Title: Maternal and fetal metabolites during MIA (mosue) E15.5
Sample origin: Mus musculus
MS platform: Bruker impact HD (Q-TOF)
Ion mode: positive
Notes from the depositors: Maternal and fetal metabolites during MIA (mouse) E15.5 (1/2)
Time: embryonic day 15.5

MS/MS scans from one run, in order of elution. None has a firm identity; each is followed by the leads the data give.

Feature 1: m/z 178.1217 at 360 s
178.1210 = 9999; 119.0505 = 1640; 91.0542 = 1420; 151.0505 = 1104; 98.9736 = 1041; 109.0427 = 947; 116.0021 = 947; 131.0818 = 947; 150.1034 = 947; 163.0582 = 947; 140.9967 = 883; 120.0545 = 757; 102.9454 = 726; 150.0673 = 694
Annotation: Tentative composition C11H16NO+. A better scan would help confirm this.

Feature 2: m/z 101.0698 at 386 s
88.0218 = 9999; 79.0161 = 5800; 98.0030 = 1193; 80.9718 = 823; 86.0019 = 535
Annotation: Tentative composition C4H9N2O+. A better scan would help confirm this. Some main peaks are unassigned, so the spectrum may be mixed.

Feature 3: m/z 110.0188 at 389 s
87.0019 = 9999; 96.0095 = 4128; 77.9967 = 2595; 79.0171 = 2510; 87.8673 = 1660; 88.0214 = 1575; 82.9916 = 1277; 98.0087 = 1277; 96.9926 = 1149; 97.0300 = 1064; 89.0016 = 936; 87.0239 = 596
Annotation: Likely magnesium adduct ion: MgC2H7O2Na+. A better scan would help confirm this.
